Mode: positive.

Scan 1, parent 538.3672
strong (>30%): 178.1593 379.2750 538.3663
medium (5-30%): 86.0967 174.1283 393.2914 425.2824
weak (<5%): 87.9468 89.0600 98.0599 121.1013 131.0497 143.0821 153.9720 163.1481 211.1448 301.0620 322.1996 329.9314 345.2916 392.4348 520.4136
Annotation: Small ions: 174.1283 C12H16N+, 163.1481 C12H19+, 89.0600 C4H9O2+, 86.0967 C5H12N+. It comes off at 4.4 min.

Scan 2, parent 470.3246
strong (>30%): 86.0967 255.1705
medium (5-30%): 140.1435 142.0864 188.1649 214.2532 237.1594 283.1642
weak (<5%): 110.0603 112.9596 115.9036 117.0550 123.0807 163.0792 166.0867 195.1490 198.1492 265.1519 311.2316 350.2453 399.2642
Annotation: Small ions: 142.0864 C7H12NO2+, 140.1435 C9H18N+, 86.0967 C5H12N+. Often a marker: 86.0967 (leucine or isoleucine immonium); isomers are possible. It comes off at 4.8 min.

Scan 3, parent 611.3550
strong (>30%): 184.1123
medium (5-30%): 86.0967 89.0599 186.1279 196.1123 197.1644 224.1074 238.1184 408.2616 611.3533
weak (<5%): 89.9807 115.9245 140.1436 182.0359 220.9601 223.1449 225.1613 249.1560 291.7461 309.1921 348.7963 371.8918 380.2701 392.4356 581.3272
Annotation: Small ions: 89.0599 C4H9O2+, 86.0967 C5H12N+. It comes off at 4.7 min.

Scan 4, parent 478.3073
strong (>30%): 178.1593 [C12H20N+] 478.3061 [precursor]
medium (5-30%): 86.0966 [C5H12N+] 130.0653 [C9H8N+] 144.0810 [C10H10N+] 170.0602 [C11H8NO+] 301.1544 [C17H21N2O3+]
weak (<5%): 130.0862 160.0752 163.1481 214.1230 273.1597
Annotation: Tentative composition C29H40N3O3+. It comes off at 4.3 min.

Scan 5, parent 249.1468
strong (>30%): 161.0962 [C11H13O+ (loss of C2H9NaO2)] 249.1475 [precursor]
medium (5-30%): 121.1015 [C9H13+] 133.1011 [C10H13+] 150.0677 160.1246 167.1069 [C10H15O2+ (loss of C3H7NaO)] 189.1639 193.1217 [C12H17O2+ (loss of CH5NaO)]
weak (<5%): 93.0699 [C7H9+] 95.0854 [C7H11+] 107.0859 [C8H11+] 119.0854 [C9H11+] 123.0803 [C8H11O+] 123.9769 147.1173 [C11H15+] 148.8831
Annotation: C13H22NaO3+; most likely C13H22O3 as [M+Na]+. No structure assigned. Another ion of the same compound would help confirm this. It comes off at 4.6 min.

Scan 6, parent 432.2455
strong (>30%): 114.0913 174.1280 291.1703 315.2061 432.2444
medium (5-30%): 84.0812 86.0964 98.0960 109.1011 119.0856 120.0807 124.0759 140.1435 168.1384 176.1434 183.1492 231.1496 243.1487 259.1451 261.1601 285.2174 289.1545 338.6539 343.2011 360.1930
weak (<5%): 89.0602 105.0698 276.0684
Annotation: Small ions: 174.1280 C12H16N+, 140.1435 C9H18N+, 124.0759 C7H10NO+, 120.0807 C8H10N+, 119.0856 C9H11+, 109.1011 C8H13+, 98.0960 C6H12N+, 86.0964 C5H12N+, 84.0812 C5H10N+. Often a marker: 120.0807 (phenylalanine immonium); isomers are possible. It comes off at 4.7 min.

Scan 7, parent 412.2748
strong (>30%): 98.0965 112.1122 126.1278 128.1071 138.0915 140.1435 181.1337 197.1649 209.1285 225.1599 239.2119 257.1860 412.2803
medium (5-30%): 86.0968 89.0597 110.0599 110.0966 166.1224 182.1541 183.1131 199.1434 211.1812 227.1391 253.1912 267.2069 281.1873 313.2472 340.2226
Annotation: Small ions: 140.1435 C9H18N+, 138.0915 C8H12NO+, 128.1071 C7H14NO+, 126.1278 C8H16N+, 112.1122 C7H14N+, 110.0966 C7H12N+, 98.0965 C6H12N+, 89.0597 C4H9O2+, 86.0968 C5H12N+. It comes off at 4.7 min.

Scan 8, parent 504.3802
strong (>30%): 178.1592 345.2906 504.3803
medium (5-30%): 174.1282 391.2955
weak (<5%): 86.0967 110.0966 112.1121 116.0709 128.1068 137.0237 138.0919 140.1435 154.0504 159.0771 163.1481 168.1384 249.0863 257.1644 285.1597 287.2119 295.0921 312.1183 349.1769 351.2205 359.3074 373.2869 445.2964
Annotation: Small ions: 174.1282 C12H16N+, 140.1435 C9H18N+, 112.1121 C7H14N+. Tentative formulas, best first: C29H50N3O4+ (89% of fragment height). It comes off at 4.4 min.

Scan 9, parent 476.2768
strong (>30%): 112.1122 [C7H14N+] 138.0914 [C8H12NO+] 140.1436 [C9H18N+] 211.1442 261.1963 321.1805 476.2746 [precursor]
medium (5-30%): 98.0966 [C6H12N+] 110.0602 [C6H8NO+] 110.0963 [C7H12N+] 120.0810 [C8H10N+] 128.1070 [C7H14NO+] 136.1123 [C9H14N+] 166.0863 [C9H12NO2+] 174.1277 [C12H16N+] 178.1591 [C12H20N+] 190.1234 [C12H16NO+] 239.1397 [C15H20NaO+] 275.2116 283.2012 287.2112 303.2054 303.2407 331.2004 360.1901
weak (<5%): 220.1333 [C13H18NO2+] 221.1289 317.2604
Annotation: Tentative composition C28H39NNaO4+. Another ion of the same compound would help confirm this. It comes off at 4.5 min.

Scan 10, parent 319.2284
strong (>30%): 176.1436 199.1480 [C15H19+] 255.2109 [C19H27+ (loss of CH2O2 + H2O)] 273.2214 [C19H29O+ (loss of CH2O2)] 301.2161 [C20H29O2+ (loss of H2O)] 319.2264 [precursor]
medium (5-30%): 95.0856 [C7H11+] 107.0855 [C8H11+] 109.1013 [C8H13+] 123.0805 [C8H11O+] 123.1169 [C9H15+] 133.1013 [C10H13+] 143.0859 [C11H11+] 147.1169 [C11H15+] 149.0957 [C10H13O+] 151.1119 [C10H15O+] 163.1121 [C11H15O+] 173.1335 [C13H17+] 191.1428 [C13H19O+] 193.1221 [C12H17O2+] 245.2264 [C18H29+ (loss of C2H2O3)] 263.1646 [C16H23O3+ (loss of C4H8)]
weak (<5%): 81.0701 121.1012 145.1013 159.1169 161.1328 213.1634
Annotation: C20H31O3+; most likely C20H30O3 as [M+H]+. No structure assigned. It comes off at 4.4 min.
Structure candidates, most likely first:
Isosteviol, CC12CCC3C(CCC4C(C)(C(=O)O)CCCC34C)(CC1=O)C2 as [M+H]+ 0.12
Steviol, C=C1CC23CCC4C(C)(C(=O)O)CCCC4(C)C2CCC1(O)C3 as [M+H]+ 0.09
C=C1CCC2C(C)(C(=O)O)CCCC2(C)C1CCC(=CCO)CO as [M+H-H2O]+ 0.07
CC(C)C1=CC2(O)CCC3C(C)(C)CCCC34C(=O)OC24CC1 as [M+H]+ 0.05
something else 0.67

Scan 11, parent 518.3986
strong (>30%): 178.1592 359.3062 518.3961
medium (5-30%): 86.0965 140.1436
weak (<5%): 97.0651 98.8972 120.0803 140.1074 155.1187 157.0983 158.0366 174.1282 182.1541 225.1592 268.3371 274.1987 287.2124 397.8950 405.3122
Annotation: Small ions: 140.1436 C9H18N+, 86.0965 C5H12N+. Often a marker: 86.0965 (leucine or isoleucine immonium); isomers are possible. Tentative formulas, best first: C28H57NO5P+ (82% of fragment height). It comes off at 4.5 min.

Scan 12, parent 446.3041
strong (>30%): 140.1434 [C9H18N+] 174.1279 [C12H16N+] 287.2116 [C18H27N2O+]
medium (5-30%): 98.0966 [C6H12N+] 120.0808 [C8H10N+] 126.1279 [C8H16N+] 245.1648 [C15H21N2O+] 273.1961 [C17H25N2O+] 279.1595 [C16H23O4+] 299.2336 [C16H31N2O3+] 315.2065 [C19H27N2O2+]
weak (<5%): 84.0808 86.0964 93.1236 105.0704 129.0697 129.1099 229.1991 273.1628 287.1794 301.1904
Annotation: Tentative composition C25H40N3O4+. It comes off at 4.7 min.

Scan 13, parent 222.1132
strong (>30%): 151.0392 [C8H7O3+ (loss of C4H9N)] 222.1127 [precursor]
medium (5-30%): 119.0492 [C8H7O+] 163.0390 [C9H7O3+ (loss of C3H9N)] 178.1228 [C11H16NO+ (loss of CO2)]
weak (<5%): 91.0542 135.0443 163.0753 180.1375 205.1226
Annotation: C12H16NO3+; most likely C12H15NO3 as [M+H]+. No structure assigned. It comes off at 4.4 min.
Structure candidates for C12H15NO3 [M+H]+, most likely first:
Butylone, CCC(NC)C(=O)c1ccc2c(c1)OCO2 0.20
something else 0.80

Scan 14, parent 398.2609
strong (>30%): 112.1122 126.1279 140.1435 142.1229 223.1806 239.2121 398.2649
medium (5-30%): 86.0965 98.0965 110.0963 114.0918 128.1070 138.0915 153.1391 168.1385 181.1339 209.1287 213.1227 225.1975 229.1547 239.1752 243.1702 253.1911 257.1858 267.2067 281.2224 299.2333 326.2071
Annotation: Small ions: 168.1385 C10H18NO+, 153.1391 C9H17N2+, 142.1229 C8H16NO+, 140.1435 C9H18N+, 138.0915 C8H12NO+, 126.1279 C8H16N+, 114.0918 C6H12NO+, 112.1122 C7H14N+, 110.0963 C7H12N+, 98.0965 C6H12N+, 86.0965 C5H12N+. It comes off at 4.5 min.

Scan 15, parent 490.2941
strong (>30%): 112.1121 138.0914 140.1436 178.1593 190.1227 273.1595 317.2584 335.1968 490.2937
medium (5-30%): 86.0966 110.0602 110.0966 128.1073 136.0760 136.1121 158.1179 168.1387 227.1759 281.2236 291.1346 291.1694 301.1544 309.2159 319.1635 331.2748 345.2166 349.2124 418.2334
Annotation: Small ions: 168.1387 C10H18NO+, 158.1179 C8H16NO2+, 140.1436 C9H18N+, 138.0914 C8H12NO+, 136.1121 C9H14N+, 136.0760 C8H10NO+, 128.1073 C7H14NO+, 112.1121 C7H14N+, 110.0966 C7H12N+, 110.0602 C6H8NO+, 86.0966 C5H12N+. Often a marker: 136.0760 (tyrosine immonium), 86.0966 (leucine or isoleucine immonium); isomers are possible. It comes off at 4.5 min.

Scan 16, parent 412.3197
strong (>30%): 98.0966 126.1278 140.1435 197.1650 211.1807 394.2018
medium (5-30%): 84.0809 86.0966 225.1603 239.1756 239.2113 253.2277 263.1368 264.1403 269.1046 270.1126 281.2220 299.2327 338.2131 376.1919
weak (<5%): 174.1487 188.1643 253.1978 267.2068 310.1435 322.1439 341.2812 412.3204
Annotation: Small ions: 140.1435 C9H18N+, 126.1278 C8H16N+, 98.0966 C6H12N+, 86.0966 C5H12N+, 84.0809 C5H10N+. It comes off at 4.5 min.

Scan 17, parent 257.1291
strong (>30%): 257.1291 [precursor]
medium (5-30%): 140.0682 187.0870 [C11H11N2O+ (loss of C4H6O)] 200.0706 [C12H10NO2+ (loss of C3H7N)] 215.0820 [C12H11N2O2+ (loss of C3H6)]
weak (<5%): 81.0703 [C6H9+] 95.0855 [C7H11+] 109.1012 [C8H13+] 144.1017 197.1351 222.1577
Annotation: Tentative composition C15H17N2O2+. It comes off at 4.4 min.

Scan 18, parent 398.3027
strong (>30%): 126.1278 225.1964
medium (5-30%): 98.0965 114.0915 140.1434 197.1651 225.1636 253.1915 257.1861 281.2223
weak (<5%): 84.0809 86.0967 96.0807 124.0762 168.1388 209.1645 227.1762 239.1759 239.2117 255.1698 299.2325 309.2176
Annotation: Small ions: 140.1434 C9H18N+, 126.1278 C8H16N+, 114.0915 C6H12NO+, 98.0965 C6H12N+. Tentative formulas, best first: C21H40N3O4+ (96% of fragment height). It comes off at 4.5 min.

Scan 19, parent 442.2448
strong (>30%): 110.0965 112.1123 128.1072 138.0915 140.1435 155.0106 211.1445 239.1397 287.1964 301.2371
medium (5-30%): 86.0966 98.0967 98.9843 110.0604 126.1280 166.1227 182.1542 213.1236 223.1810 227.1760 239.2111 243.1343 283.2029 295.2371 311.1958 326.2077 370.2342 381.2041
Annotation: Small ions: 140.1435 C9H18N+, 138.0915 C8H12NO+, 128.1072 C7H14NO+, 126.1280 C8H16N+, 112.1123 C7H14N+, 110.0965 C7H12N+, 110.0604 C6H8NO+, 98.0967 C6H12N+, 86.0966 C5H12N+. Often a marker: 86.0966 (leucine or isoleucine immonium); isomers are possible. It comes off at 4.4 min.

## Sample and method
Sample origin: Amycolatopsis
MS platform: Q-Exactive
Preparation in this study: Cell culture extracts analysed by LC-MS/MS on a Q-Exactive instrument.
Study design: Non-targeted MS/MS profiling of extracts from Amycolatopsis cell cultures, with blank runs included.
Method: Q-Exactive LC-MS/MS
Material: cell culture extract
Data set: Amycolatopsis Extracts
